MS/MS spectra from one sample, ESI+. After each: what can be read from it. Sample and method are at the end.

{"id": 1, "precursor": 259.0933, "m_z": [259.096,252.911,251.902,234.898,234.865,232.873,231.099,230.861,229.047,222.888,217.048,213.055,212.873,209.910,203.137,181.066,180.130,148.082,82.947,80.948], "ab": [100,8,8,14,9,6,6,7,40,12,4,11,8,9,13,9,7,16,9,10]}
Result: Composition C15H15O4+; not identified further. This scan alone may not settle the call. RT = 718 s

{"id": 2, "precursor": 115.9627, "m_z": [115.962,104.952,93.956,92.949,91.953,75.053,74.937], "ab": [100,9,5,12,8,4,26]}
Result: Reads as inorganic or metal-containing ion. Confidence 0.80. RT = 753 s

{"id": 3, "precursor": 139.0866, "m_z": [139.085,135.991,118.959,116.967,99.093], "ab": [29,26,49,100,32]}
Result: Ion formula probably C7H11N2O+. This scan alone may not settle the call. RT = 768 s

{"id": 4, "precursor": 593.5991, "m_z": [593.607,327.336,311.314,310.310,309.323,261.229], "ab": [36,20,20,100,19,4], "label": ["","C20H43N2O+","","C20H40NO+","C20H41N2+","C17H29N2+"]}
Result: [M+H]+ of C38H76N2O2; probably CCCCCCCCCCCCCCCCCC(=O)NCCNC(=O)CCCCCCCCCCCCCCCCC or a near isomer. Likely class: Fatty Acyls. Confidence 0.72. RT = 781 s.
Possible structures for C38H76N2O2 [M+H]+ (probability): CCCCCCCCCCCCCCCCCC(=O)NCCNC(=O)CCCCCCCCCCCCCCCCC, p=0.72; other, p=0.28

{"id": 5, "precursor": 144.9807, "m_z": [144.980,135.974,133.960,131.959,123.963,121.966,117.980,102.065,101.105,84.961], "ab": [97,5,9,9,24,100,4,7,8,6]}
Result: Reads as inorganic or metal-containing ion. Confidence 0.80. RT = 776 s

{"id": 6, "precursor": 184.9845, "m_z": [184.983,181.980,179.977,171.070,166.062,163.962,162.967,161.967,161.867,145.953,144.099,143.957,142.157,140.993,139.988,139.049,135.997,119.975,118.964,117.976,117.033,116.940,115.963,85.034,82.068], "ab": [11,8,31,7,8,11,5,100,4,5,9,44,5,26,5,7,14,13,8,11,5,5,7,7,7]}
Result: Reads as inorganic or metal-containing ion. Confidence 0.80. RT = 770 s

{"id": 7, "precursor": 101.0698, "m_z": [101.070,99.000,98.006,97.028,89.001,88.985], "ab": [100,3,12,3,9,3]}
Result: Ion formula probably C4H9N2O+. This scan alone may not settle the call. RT = 766 s

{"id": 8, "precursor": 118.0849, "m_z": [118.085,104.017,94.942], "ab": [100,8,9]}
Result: Ion formula probably C5H12NO2+. RT = 758 s

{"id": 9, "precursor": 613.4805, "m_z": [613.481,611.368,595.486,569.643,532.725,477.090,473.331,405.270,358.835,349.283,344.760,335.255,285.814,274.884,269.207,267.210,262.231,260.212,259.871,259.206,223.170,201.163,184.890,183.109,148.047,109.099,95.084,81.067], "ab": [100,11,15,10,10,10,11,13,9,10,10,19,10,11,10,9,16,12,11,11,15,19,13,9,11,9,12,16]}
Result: Ion formula probably C39H65O5+. RT = 727 s

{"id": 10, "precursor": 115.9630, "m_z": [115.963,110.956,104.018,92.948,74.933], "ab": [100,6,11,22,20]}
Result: Reads as inorganic or metal-containing ion. This scan alone may not settle the call. Confidence 0.78. RT = 722 s

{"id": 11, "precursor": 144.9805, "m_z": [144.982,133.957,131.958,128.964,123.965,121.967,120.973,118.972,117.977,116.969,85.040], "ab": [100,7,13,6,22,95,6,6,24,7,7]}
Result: Reads as inorganic or metal-containing ion. Confidence 0.80. RT = 741 s

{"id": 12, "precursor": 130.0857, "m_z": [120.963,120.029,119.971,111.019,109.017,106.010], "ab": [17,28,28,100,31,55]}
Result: Composition C6H12NO2+; not identified further. Much of the strong signal is not assigned to this ion. RT = 746 s

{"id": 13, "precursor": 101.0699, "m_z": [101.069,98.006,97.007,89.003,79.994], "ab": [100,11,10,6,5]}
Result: Ion formula probably C4H9N2O+. RT = 734 s

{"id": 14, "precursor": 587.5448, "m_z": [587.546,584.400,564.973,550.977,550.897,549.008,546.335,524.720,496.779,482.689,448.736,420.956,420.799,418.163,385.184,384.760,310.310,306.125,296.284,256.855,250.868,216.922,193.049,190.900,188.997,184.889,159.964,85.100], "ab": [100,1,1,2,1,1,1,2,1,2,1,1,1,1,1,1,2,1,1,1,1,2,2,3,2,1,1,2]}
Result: Composition C36H72N2NaO2+; not identified further. This ion alone may not settle the call. RT = 784 s

{"id": 15, "precursor": 565.5663, "m_z": [565.566,328.334,327.338,311.313,310.310,309.325,299.303,283.280,282.278,281.295,80.948], "ab": [100,5,14,12,70,12,24,13,78,21,4], "label": ["C36H73N2O2+ precursor","","","","C20H40NO+","C20H41N2+","C18H39N2O+","","C18H36NO+","",""]}
Result: [M+H]+ of C36H72N2O2; probably N-[2-(hexadecanoylamino)ethyl]octadecanamide, CCCCCCCCCCCCCCCCCC(=O)NCCNC(=O)CCCCCCCCCCCCCCC or a near isomer. Likely class: Fatty Acyls. This scan alone may not settle the call. Confidence 0.74. RT = 783 s.
Possible structures for C36H72N2O2 [M+H]+ (probability): N-[2-(hexadecanoylamino)ethyl]octadecanamide, CCCCCCCCCCCCCCCCCC(=O)NCCNC(=O)CCCCCCCCCCCCCCC, p=0.74; other, p=0.26

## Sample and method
Organism: Citrus sinensis
Acquired on: maXis 4G
Study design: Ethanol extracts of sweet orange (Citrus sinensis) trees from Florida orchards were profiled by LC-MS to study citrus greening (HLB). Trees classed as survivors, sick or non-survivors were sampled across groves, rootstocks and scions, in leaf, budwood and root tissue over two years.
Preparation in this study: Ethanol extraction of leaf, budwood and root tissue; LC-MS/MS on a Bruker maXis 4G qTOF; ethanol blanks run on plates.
Material: Leaf
Strain: Parson Brown scion
Genotype: rootstock Sour Orange
Disease rating: 2.5
Health: Survivor
Extract: ethanol
Setting: orchard grove
Project: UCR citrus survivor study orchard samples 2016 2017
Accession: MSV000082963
